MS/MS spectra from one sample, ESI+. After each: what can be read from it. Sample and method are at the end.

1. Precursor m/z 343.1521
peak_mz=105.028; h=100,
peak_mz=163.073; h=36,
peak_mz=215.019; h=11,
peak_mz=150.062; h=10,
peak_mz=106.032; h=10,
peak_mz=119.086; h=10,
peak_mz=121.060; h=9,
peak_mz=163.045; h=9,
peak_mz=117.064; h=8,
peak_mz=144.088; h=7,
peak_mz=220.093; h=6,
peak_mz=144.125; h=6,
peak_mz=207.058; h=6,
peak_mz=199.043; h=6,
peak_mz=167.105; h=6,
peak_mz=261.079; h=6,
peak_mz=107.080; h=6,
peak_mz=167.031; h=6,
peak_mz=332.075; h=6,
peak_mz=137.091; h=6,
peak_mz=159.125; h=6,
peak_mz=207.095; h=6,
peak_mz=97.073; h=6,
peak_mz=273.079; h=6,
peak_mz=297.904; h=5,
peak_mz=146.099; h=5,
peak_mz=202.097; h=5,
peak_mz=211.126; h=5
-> Best ion formula, uncertain: C20H23O5+. Much of the strong signal is not assigned to this ion. tR 317 s.

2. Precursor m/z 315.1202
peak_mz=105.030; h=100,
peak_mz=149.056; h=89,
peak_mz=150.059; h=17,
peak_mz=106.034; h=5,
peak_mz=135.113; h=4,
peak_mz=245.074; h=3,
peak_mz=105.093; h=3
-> The ion is C18H19O5+. Much of the strong signal is not assigned to this ion. tR 332 s.

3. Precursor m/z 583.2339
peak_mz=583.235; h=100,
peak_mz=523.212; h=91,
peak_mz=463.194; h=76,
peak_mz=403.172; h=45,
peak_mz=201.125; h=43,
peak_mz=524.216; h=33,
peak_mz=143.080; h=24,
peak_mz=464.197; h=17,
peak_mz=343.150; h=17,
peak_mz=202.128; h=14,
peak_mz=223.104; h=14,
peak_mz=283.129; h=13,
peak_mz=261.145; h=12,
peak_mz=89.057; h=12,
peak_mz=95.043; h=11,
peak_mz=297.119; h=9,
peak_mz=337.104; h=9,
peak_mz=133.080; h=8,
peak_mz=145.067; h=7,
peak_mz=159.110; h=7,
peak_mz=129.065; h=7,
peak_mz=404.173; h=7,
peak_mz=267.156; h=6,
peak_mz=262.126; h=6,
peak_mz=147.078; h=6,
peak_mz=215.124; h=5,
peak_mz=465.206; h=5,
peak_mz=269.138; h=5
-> Precursor loses C2H4O2 to 523.212, C6H12O6 to 403.172. Best ion formula, uncertain: C26H40NaO13+. tR 315 s.

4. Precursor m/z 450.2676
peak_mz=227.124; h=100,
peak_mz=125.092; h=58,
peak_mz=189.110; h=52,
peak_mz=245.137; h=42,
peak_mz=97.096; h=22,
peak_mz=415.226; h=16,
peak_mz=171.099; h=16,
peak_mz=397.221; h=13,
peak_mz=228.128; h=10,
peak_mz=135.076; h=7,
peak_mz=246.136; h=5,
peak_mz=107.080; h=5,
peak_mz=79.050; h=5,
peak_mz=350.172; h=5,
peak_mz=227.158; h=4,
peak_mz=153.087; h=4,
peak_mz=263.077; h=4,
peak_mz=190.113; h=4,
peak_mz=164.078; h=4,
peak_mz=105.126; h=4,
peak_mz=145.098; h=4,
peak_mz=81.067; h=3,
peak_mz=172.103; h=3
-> Best ion formula, uncertain: C21H40NO9+. A better scan would help confirm this. Much of the strong signal is not assigned to this ion. tR 311 s.

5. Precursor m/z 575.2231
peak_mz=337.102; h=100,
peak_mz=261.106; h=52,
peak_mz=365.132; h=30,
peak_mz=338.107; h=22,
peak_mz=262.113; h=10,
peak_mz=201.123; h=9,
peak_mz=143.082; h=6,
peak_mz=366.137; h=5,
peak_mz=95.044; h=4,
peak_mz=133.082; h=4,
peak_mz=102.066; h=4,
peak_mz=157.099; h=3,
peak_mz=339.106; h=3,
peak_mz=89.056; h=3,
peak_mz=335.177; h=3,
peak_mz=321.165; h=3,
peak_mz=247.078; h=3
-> Best ion formula, uncertain: C31H36NaO9+. A better scan would help confirm this. tR 316 s.

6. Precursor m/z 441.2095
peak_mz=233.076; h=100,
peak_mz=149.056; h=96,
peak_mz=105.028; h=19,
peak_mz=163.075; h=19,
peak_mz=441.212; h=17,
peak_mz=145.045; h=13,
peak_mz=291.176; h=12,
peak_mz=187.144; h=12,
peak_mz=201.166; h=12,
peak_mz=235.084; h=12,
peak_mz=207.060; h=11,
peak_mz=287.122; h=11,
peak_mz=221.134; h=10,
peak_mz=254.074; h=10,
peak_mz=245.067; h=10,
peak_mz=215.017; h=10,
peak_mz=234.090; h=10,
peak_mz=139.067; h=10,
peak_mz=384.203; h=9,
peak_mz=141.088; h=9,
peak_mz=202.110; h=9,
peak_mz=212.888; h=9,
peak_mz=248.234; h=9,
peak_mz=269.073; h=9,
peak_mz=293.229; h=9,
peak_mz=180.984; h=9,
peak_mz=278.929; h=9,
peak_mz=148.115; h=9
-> Best ion formula, uncertain: C23H29N4O5+. A better scan would help confirm this. tR 319 s.

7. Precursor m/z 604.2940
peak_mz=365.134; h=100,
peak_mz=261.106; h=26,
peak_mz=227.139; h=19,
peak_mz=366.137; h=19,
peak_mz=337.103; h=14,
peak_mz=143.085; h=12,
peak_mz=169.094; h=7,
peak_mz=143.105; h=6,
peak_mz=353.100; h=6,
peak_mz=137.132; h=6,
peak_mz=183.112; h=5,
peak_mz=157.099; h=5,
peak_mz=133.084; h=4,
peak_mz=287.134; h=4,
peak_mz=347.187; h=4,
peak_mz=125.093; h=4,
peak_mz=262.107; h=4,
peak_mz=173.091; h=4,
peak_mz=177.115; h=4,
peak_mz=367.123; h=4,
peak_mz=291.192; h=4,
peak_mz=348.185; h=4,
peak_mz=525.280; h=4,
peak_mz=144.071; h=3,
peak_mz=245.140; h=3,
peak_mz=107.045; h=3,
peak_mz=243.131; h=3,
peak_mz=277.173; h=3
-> Best ion formula, uncertain: C28H46NO13+. This ion alone may not settle the call. tR 330 s.

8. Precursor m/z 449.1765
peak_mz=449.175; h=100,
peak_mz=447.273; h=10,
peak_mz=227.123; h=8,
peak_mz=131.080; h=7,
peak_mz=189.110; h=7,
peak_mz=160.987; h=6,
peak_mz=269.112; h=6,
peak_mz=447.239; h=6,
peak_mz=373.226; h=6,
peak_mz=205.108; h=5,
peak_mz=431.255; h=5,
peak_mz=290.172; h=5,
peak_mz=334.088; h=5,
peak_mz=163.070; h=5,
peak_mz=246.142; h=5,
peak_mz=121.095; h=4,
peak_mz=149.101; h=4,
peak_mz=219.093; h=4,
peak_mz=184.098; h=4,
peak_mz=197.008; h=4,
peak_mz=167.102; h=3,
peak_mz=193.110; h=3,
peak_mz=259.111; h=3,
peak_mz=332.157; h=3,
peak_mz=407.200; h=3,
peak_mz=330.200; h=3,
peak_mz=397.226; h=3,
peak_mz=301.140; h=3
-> Precursor loses C6H12O6 to 269.112. Best ion formula, uncertain: C21H30NaO9+. A better scan would help confirm this. tR 315 s.

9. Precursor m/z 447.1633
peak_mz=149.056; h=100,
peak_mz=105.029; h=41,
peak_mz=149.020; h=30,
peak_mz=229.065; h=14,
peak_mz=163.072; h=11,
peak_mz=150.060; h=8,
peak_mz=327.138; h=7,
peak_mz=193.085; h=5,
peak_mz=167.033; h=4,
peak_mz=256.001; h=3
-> The ion is C23H27O9+. This ion alone may not settle the call. Much of the strong signal is not assigned to this ion. tR 324 s.

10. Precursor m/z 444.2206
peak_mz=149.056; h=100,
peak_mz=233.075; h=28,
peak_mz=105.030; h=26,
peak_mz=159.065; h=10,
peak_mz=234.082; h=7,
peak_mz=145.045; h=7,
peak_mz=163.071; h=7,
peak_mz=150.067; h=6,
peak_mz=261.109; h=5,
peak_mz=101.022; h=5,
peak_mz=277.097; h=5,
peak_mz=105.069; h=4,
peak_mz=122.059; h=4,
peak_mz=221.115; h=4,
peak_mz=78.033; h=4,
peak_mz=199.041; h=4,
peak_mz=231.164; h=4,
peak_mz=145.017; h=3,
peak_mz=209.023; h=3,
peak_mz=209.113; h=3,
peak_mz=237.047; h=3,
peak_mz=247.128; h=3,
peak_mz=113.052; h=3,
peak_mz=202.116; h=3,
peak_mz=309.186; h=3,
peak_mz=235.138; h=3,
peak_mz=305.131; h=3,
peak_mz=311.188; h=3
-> Best ion formula, uncertain: C21H34NO9+. This ion alone may not settle the call. Much of the strong signal is not assigned to this ion. tR 317 s.

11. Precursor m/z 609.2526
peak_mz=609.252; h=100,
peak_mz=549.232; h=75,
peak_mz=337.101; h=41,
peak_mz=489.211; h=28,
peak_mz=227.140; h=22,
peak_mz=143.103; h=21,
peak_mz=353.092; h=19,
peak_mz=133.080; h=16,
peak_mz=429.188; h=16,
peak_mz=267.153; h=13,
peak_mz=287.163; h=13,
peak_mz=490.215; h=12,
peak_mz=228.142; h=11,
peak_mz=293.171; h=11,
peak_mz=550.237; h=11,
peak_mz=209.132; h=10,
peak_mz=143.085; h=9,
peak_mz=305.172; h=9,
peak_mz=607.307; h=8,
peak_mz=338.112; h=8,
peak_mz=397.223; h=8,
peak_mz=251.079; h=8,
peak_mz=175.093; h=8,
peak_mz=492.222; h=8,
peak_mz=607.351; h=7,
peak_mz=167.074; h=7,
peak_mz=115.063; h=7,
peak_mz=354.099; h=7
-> Precursor loses C2H4O2 to 549.232, C6H12O6 to 429.188. Ion C28H42NaO13+, likely [M+Na]+ of C28H42O13; structure open. A better scan would help confirm this. tR 330 s.

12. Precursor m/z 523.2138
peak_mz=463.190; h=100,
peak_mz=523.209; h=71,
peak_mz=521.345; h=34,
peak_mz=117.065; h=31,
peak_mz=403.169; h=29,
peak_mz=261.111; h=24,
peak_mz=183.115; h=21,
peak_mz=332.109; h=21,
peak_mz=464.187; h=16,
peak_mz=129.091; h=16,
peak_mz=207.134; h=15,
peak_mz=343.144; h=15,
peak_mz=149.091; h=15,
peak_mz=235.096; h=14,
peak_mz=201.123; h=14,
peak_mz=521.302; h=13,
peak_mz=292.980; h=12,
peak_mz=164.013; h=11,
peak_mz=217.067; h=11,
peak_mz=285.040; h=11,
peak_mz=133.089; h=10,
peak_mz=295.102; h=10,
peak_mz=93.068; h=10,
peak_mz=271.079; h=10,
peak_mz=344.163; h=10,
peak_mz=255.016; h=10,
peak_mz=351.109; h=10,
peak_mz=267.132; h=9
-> By mass alone: 129.091 C7H13O2+. Formula: undetermined. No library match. tR 317 s.

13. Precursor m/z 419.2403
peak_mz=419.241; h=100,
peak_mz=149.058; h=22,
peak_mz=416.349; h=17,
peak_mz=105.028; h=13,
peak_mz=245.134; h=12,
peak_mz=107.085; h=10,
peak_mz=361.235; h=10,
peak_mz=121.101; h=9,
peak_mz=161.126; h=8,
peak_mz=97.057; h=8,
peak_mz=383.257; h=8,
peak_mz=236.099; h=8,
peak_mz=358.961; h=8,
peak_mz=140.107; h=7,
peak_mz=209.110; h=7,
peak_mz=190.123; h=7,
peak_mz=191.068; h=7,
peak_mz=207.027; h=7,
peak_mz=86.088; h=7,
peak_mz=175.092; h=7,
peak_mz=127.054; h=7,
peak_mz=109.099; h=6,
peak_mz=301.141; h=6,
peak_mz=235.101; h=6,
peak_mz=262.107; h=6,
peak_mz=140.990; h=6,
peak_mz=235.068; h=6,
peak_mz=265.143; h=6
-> Best ion formula, uncertain: C22H36NaO6+. This ion alone may not settle the call. tR 323 s.

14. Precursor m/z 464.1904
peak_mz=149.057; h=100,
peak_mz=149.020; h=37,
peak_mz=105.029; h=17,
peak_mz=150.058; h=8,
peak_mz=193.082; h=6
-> The ion is C23H30NO9+. A better scan would help confirm this. Much of the strong signal is not assigned to this ion. tR 325 s.

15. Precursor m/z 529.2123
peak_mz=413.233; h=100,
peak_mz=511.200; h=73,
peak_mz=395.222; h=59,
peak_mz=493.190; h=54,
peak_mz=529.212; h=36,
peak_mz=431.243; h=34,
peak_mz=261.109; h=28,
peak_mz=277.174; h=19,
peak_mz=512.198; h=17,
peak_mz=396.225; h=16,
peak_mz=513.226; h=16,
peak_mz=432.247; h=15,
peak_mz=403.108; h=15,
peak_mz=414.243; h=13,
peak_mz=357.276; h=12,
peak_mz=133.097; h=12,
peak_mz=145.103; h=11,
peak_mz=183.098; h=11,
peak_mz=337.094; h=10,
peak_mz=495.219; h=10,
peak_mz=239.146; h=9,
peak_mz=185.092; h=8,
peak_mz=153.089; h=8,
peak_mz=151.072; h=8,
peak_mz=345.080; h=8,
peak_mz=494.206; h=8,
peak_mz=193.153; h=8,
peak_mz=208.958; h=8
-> Precursor loses H2O to 511.200, 2 H2O to 493.190. By mass alone: 133.097 C5H13N2O2+. Formula: undetermined. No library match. tR 321 s.

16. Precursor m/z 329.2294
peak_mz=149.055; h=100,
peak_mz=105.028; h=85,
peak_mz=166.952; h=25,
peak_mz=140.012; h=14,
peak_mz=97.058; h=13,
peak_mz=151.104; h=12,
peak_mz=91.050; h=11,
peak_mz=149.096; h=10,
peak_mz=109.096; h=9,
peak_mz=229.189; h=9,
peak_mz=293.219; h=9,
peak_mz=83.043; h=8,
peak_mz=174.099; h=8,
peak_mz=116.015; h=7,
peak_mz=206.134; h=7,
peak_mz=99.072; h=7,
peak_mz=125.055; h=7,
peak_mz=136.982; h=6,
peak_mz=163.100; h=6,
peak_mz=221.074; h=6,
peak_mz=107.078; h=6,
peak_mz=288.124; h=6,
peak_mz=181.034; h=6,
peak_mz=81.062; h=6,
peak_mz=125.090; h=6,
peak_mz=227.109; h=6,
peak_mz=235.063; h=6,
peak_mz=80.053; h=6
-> Best ion formula, uncertain: C18H33O5+. A better scan would help confirm this. Much of the strong signal is not assigned to this ion. tR 317 s.

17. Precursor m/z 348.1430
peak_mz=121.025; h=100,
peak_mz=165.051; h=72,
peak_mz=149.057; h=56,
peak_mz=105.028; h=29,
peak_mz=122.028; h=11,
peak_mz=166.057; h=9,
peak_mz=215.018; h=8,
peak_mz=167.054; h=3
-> Best ion formula, uncertain: C18H22NO6+. This ion alone may not settle the call. Much of the strong signal is not assigned to this ion. tR 332 s.

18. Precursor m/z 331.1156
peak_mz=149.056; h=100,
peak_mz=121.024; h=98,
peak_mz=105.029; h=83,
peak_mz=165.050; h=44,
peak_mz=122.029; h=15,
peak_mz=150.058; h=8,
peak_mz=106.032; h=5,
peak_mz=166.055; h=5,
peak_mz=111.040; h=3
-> The ion is C18H19O6+. A better scan would help confirm this. Much of the strong signal is not assigned to this ion. tR 332 s.

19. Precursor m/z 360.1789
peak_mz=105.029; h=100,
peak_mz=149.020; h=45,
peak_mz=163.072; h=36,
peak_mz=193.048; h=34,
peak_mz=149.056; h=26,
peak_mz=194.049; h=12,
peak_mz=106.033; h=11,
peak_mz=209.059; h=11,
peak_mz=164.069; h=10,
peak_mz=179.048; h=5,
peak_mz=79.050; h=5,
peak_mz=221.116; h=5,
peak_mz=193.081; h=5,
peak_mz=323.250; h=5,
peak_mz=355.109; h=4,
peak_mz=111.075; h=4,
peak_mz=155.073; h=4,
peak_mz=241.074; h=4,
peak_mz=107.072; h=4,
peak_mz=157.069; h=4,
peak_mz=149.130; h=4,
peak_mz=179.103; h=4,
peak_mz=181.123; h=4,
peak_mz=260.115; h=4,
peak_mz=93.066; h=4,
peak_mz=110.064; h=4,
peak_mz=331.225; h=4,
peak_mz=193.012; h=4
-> The ion is C20H26NO5+. A better scan would help confirm this. Much of the strong signal is not assigned to this ion. tR 330 s.

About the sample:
Species: Homo sapiens
MS platform: maXis
Study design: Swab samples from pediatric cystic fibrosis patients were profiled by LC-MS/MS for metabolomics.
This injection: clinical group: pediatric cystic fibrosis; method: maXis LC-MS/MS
Data set: Pediatric CF samples
Tags: Cystic fibrosis, pediatric
